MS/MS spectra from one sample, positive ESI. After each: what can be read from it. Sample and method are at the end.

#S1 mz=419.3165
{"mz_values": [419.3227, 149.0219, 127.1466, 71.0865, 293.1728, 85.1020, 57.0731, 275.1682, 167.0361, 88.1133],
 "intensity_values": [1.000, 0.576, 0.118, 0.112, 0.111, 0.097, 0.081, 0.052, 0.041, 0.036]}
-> Fragments with one fitting formula: 85.1020 C6H13+, 71.0865 C5H11+. Retention 4.4 min.

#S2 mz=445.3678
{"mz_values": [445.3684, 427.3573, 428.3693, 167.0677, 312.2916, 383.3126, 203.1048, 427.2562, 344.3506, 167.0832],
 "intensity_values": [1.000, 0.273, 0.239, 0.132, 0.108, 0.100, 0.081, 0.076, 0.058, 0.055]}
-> Best ion formula, uncertain: C29H49O3+. This spectrum alone may not be enough to confirm it. Retention 4.4 min.

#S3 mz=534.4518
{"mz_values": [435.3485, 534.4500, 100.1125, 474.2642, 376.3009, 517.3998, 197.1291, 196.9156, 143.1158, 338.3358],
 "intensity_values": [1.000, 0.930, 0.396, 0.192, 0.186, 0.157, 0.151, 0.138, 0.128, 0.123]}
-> Fragments with one fitting formula: 100.1125 C6H14N+. Retention 4.5 min.

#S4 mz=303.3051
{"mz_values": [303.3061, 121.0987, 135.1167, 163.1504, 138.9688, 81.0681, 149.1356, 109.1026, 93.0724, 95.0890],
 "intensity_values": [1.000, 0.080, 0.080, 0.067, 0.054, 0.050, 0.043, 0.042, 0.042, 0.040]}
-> Best ion formula, uncertain: C22H39+. Retention 4.5 min.

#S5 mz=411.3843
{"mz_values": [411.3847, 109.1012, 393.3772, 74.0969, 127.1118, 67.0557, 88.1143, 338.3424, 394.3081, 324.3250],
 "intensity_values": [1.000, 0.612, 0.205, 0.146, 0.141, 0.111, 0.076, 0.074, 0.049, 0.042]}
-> Fragments with one fitting formula: 109.1012 C8H13+, 74.0969 C4H12N+. Retention 4.5 min.

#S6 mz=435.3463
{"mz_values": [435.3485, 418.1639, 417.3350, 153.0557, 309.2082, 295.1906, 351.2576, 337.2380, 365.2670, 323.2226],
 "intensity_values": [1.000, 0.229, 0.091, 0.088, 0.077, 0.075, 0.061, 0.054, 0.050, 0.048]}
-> Ion C27H47O4+, likely [M+H]+ of C27H46O4; structure open. Retention 4.5 min.
Fragment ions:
  435.3485 C27H47O4+ (precursor)
  417.3350 C27H45O3+ (H2O lost)
  365.2670 C22H37O4+ (C5H10 lost)
  337.2380 C20H33O4+ (C7H14 lost)
  323.2226 C19H31O4+ (C8H16 lost)
  309.2082 C18H29O4+ (C9H18 lost)
  295.1906 C17H27O4+ (C10H20 lost)
  153.0557 C8H9O3+

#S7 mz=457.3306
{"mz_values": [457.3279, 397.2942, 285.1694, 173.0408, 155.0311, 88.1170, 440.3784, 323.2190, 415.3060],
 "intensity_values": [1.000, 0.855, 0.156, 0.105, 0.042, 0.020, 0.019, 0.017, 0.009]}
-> Best ion formula, uncertain: C27H46NaO4+. This ion alone may not settle the call. Some main peaks are unassigned, so the spectrum may be mixed. Retention 4.5 min.

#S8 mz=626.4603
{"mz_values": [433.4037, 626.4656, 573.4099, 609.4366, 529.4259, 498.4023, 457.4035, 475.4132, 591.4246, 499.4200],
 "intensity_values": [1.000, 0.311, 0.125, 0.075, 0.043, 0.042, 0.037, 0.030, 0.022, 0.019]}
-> Ion C35H64NO8+, likely [M+NH4]+ of C35H60O8; structure open. Retention 4.5 min.
Fragment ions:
  626.4656 C35H64NO8+ (precursor)
  609.4366 C35H61O8+ (NH3 lost)
  529.4259 C34H57O4+ (CH7NO4 lost)
  433.4037 C29H53O2+ (C6H11NO6 lost)
Candidates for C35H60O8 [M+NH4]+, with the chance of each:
  14% CCCCCCCCCCCCCCCCCCCCCCCc1cc(O)cc(OC2OC(C(=O)O)C(O)C(O)C2O)c1 (in silico)
  3% CCCCCCCCCCCCCCCCCCCCCc1cc(OC)c(C)c(OC2OC(C(=O)O)C(O)C(O)C2O)c1 (in silico)
  83% not listed

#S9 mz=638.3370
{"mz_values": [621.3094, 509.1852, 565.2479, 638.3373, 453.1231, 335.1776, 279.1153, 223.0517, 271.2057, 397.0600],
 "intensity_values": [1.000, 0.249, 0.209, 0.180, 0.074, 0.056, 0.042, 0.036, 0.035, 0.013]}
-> Best ion formula, uncertain: C33H54NO7P2+. Retention 4.6 min.
Fragment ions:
  638.3373 C33H54NO7P2+ (precursor)
  621.3094 C33H51O7P2+ (NH3 lost)
  565.2479 C29H43O7P2+ (C4H11N lost)
  509.1852 C25H35O7P2+ (C8H19N lost)
  453.1231 C21H27O7P2+ (C12H27N lost)
Candidates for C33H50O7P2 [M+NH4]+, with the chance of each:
  39% CC(C)(C)c1ccc(OP2OCC3(CO2)COP(=O)(Oc2ccc(C(C)(C)C)cc2C(C)(C)C)OC3)c(C(C)(C)C)c1
  61% not listed

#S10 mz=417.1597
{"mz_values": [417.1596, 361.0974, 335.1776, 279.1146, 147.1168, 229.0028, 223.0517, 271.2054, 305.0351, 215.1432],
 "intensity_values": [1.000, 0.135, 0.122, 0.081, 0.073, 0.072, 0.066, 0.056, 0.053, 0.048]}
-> Ion C19H31O6P2+, likely [M+H]+ of C19H30O6P2; structure open. Retention 4.6 min.
Fragment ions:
  417.1596 C19H31O6P2+ (precursor)
  361.0974 C15H23O6P2+ (C4H8 lost)
  335.1776 C19H28O3P+ (H3O3P lost)
  305.0351 C11H15O6P2+ (C8H16 lost)
  279.1146 C15H20O3P+ (C4H11O3P lost)
  229.0028 C5H11O6P2+ (C14H20 lost)
  223.0517 C11H12O3P+ (C8H19O3P lost)
  215.1432 C15H19O+
  147.1168 C11H15+
Candidates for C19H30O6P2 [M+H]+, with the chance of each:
  49% CC(C)(C)c1ccc(OP2OCC3(COP(O)OC3)CO2)c(C(C)(C)C)c1
  51% not listed

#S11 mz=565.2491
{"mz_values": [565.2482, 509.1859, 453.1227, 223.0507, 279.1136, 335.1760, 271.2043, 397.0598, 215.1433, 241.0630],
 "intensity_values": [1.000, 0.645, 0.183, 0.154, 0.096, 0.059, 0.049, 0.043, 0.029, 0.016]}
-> Best ion formula, uncertain: C29H43O7P2+. Retention 4.7 min.
Fragment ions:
  565.2482 C29H43O7P2+ (precursor)
  509.1859 C25H35O7P2+ (C4H8 lost)
  453.1227 C21H27O7P2+ (C8H16 lost)
  397.0598 C17H19O7P2+ (C12H24 lost)
  271.2043 C19H27O+
  215.1433 C15H19O+

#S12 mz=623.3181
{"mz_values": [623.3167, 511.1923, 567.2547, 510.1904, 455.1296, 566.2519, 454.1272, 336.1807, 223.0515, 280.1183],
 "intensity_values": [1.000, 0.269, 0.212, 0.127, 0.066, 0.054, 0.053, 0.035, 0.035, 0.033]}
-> Best ion formula, uncertain: C33H51O7P2+. The selected precursor is its M+2 isotope peak. Retention 4.7 min.

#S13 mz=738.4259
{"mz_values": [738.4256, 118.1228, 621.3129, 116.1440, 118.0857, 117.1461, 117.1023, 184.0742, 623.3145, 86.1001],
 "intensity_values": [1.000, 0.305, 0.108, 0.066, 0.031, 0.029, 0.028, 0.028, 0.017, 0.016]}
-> Fragments with one fitting formula: 118.1228 C6H16NO+, 118.0857 C5H12NO2+, 117.1023 C5H13N2O+, 116.1440 C7H18N+. Retention 4.7 min.

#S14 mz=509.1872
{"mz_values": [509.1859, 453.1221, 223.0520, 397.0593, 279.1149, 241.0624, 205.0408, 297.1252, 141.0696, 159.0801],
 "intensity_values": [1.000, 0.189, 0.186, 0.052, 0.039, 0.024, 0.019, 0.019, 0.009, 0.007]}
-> Reads as metal adduct ion. Retention 4.7 min.

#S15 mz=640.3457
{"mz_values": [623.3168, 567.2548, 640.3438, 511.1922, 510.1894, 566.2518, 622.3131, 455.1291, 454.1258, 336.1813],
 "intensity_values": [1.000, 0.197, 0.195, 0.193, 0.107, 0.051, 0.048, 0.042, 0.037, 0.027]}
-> Losses from the precursor: NH3 to 623.3168. Candidate ion formulas, none certain: C34H51NNaO9+ (score 0.15, explains 94%); C29H55NO12P+ (score 0.12, explains 94%). Retention 4.8 min.

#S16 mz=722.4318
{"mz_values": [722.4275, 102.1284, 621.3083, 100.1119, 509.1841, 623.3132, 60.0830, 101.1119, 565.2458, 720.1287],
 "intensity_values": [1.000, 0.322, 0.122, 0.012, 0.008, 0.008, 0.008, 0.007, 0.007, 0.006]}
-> Fragments with one fitting formula: 102.1284 C6H16N+. Candidate ion formulas, none certain: C35H64NO14+ (score 0.17, explains 79%). Retention 4.8 min.

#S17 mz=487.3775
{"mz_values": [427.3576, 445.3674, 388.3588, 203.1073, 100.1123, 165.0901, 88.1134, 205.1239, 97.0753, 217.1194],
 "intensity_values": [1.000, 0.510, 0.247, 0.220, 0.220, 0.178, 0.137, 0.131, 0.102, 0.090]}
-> Losses from the precursor: C2H2O to 445.3674, C2H4O2 to 427.3576. Fragments with one fitting formula: 100.1123 C6H14N+. Retention 4.8 min.

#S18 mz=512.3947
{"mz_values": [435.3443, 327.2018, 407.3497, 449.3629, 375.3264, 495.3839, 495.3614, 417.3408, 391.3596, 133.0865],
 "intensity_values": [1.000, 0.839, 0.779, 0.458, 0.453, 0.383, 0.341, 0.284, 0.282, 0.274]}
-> Ion formula C29H54NO6+; adduct and structure open. A better scan would help confirm this. Retention 4.9 min.

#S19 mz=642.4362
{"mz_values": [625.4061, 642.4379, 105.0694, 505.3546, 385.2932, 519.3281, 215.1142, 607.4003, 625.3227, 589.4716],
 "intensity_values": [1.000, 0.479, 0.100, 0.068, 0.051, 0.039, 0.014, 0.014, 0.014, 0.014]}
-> Fragments with one fitting formula: 105.0694 C8H9+. Retention 5.0 min.

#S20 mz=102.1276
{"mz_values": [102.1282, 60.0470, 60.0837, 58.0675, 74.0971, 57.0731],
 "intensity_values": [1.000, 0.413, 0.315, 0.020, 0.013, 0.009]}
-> Best ion formula, uncertain: C6H16N+. Retention 5.0 min.

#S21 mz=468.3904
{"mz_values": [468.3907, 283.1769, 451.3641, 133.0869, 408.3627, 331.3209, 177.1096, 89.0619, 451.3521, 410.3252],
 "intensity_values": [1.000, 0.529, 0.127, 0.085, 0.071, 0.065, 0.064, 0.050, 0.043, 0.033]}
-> [M+NH4]+ of C24H50O7; a weak lead is Hexaethylene glycol monododecyl ether, CCCCCCCCCCCCOCCOCCOCCOCCOCCOCCO or something close to it. Retention 5.0 min.
Fragment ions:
  468.3907 C24H54NO7+ (precursor)
  451.3641 C24H51O7+ (NH3 lost)
  331.3209 C20H43O3+ (C4H11NO4 lost)
  283.1769 C12H27O7+ (C12H27N lost)
Candidates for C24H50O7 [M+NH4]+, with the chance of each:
  26% Hexaethylene glycol monododecyl ether, CCCCCCCCCCCCOCCOCCOCCOCCOCCOCCO
  4% CCCCCCCCCCC(C)OCCOCCOCCOCCOCCOCCO (in silico)
  3% CCCCCCCC(CCCC)OCCOCCOCCOCCOCCOCCO
  67% not listed

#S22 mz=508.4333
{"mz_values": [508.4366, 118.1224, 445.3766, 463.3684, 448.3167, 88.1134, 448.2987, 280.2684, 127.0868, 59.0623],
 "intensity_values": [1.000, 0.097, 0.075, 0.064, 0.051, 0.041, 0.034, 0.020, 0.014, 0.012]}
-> Fragments with one fitting formula: 118.1224 C6H16NO+. Retention 5.0 min.

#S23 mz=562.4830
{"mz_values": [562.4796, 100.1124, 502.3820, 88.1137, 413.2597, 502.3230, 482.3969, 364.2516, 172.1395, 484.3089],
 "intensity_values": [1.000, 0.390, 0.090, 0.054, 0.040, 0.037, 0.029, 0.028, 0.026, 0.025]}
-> Fragments with one fitting formula: 100.1124 C6H14N+. Candidate ion formulas, none certain: C35H64NO4+ (score 0.13, explains 29%). Retention 5.0 min.

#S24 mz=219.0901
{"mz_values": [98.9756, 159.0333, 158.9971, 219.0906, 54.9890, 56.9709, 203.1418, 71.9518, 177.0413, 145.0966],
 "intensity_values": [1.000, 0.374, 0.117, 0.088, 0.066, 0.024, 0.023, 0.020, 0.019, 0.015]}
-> Reads as metal adduct ion. Retention 5.0 min.

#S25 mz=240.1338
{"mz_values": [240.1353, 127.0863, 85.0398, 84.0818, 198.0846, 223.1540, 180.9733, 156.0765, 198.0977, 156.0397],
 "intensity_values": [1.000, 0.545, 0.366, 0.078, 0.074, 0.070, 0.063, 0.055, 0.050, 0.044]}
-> Best ion formula, uncertain: C11H18N3O3+. Retention 5.0 min.
Fragment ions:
  240.1353 C11H18N3O3+ (precursor)
  156.0765 C6H10N3O2+ (C5H8O lost)
  156.0397 C5H6N3O3+ (C6H12 lost)
  127.0863 C6H11N2O+ (C5H7NO2 lost)
  85.0398 C3H5N2O+ (C8H13NO2 lost)
  84.0818 C5H10N+ (C6H8N2O3 lost)

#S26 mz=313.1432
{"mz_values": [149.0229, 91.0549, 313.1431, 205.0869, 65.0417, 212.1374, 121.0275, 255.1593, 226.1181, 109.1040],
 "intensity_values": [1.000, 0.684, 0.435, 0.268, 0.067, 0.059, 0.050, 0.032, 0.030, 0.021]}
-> Likely Benzyl butyl phthalate, CCCCOC(=O)c1ccccc1C(=O)OCc1ccccc1 or a close isomer (C19H20O4, [M+H]+). Likely class: Benzene and substituted derivatives. Retention 5.0 min.
Fragment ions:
  313.1431 C19H21O4+ (precursor)
  205.0869 C12H13O3+ (C7H8O lost)
  149.0229 C8H5O3+ (C11H16O lost)
  121.0275 C7H5O2+ (C12H16O2 lost)
  91.0549 C7H7+
Candidates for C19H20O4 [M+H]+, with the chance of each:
  45% Benzyl butyl phthalate, CCCCOC(=O)c1ccccc1C(=O)OCc1ccccc1
  55% not listed

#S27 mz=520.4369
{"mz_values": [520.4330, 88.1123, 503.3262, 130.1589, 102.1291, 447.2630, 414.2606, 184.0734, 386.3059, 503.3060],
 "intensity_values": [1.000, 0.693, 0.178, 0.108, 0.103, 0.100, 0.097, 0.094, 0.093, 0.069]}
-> Fragments with one fitting formula: 130.1589 C8H20N+, 88.1123 C5H14N+. Candidate ion formulas, none certain: C32H58NO4+ (score 0.25, explains 39%). Retention 5.1 min.

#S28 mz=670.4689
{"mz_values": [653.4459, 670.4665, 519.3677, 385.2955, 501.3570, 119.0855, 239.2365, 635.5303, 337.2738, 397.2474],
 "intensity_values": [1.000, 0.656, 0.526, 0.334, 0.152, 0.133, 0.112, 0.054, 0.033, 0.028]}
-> Best ion formula, uncertain: C40H64NO7+. Retention 5.1 min.
Fragment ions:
  670.4665 C40H64NO7+ (precursor)
  653.4459 C40H61O7+ (NH3 lost)
  519.3677 C31H51O6+ (C9H13NO lost)
  501.3570 C31H49O5+ (C9H15NO2 lost)
  385.2955 C22H41O5+
  239.2365 C16H31O+
  119.0855 C9H11+

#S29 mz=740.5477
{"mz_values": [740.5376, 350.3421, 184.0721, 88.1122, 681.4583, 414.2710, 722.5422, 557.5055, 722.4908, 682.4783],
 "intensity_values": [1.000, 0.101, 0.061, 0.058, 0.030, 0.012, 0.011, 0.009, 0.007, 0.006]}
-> Fragments with one fitting formula: 88.1122 C5H14N+. Retention 5.1 min.

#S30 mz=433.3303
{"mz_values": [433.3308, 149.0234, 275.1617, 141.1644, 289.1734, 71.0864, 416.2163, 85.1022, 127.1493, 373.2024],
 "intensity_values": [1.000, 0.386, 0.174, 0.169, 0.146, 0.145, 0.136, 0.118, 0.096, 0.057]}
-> Ion C27H45O4+, likely [M+H]+ of C27H44O4; structure open. A better scan would help confirm this. Retention 5.2 min.
Fragment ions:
  433.3308 C27H45O4+ (precursor)
  149.0234 C8H5O3+
  141.1644 C10H21+
  127.1493 C9H19+
  85.1022 C6H13+
  71.0864 C5H11+
Candidates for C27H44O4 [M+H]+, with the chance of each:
  6% 2-O-decyl 1-O-nonyl benzene-1,2-dicarboxylate, CCCCCCCCCCOC(=O)c1ccccc1C(=O)OCCCCCCCCC
  4% C=CC(C)(C)OC(=O)C(C)C1CCC2C3C(O)CC4CC(O)CCC4(C)C3CCC12C
  90% not listed

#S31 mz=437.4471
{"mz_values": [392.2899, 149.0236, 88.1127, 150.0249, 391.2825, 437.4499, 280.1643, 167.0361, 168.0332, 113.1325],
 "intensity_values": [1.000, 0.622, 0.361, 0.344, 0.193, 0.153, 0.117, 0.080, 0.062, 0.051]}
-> Fragments with one fitting formula: 113.1325 C8H17+, 88.1127 C5H14N+. Retention 5.2 min.

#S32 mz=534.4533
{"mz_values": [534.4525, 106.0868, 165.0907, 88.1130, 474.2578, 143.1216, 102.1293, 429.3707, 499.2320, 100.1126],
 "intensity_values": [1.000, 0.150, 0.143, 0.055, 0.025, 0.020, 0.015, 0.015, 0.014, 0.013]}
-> Candidate ion formulas, none certain: C33H60NO4+ (score 0.67, explains 51%). If C33H60NO4+: fragments: 429.3707 C29H49O2+, 165.0907 C10H13O2+. Retention 5.2 min.

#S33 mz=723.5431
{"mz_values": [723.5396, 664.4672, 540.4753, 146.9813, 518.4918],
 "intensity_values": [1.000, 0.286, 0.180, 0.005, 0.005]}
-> A weak lead: SM 34:2;O2, C39H77N2O6P, [M+Na]+. Retention 5.2 min.
Fragment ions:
  723.5396 C39H77N2NaO6P+ (precursor)
  664.4672 C36H68NNaO6P+ (C3H9N lost)

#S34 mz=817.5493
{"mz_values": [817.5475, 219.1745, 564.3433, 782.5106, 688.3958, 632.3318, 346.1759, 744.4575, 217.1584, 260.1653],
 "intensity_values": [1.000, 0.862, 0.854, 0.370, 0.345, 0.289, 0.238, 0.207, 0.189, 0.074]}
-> Ion C48H73N4O7+, likely [M+NH4]+ of C48H69N3O7; structure open. Likely class: Benzene and substituted derivatives. Retention 5.3 min.
Fragment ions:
  817.5475 C48H73N4O7+ (precursor)
  782.5106 C48H68N3O6+ (H2O + NH3 lost)
  744.4575 C44H62N3O7+ (C4H11N lost)
  688.3958 C40H54N3O7+ (C8H19N lost)
  632.3318 C36H46N3O7+ (C12H27N lost)
  564.3433 C33H46N3O5+
  346.1759 C18H24N3O4+
  260.1653 C16H22NO2+
  219.1745 C15H23O+
  217.1584 C15H21O+
Candidates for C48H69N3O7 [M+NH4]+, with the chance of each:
  12% CC(C)(C)c1cc(Cn2c(=O)n(Cc3cc(C(C)(C)C)c(O)c(C(C)(C)C)c3)c(=O)n(C(O)c3cc(C(C)(C)C)c(O)c(C(C)(C)C)c3)c2=O)cc(C(C)(C)C)c1O (in silico)
  4% CC(C)(C)c1cc(Cn2c(=O)n(Cc3cc(C(C)(C)C)c(O)c(C(C)(C)C)c3)c(=O)n(Cc3cc(C(C)(C)C)c(O)c(C(C)(C)CO)c3)c2=O)cc(C(C)(C)C)c1O (in silico)
  84% not listed

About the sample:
Source: Rattus norvegicus
Sex: Female
Time: 106 week of age
Treatment: 8 weeks exercise training
Method: RP LC-QTOF
Material: plasma
Strain: high responder to training (HRT)
Title: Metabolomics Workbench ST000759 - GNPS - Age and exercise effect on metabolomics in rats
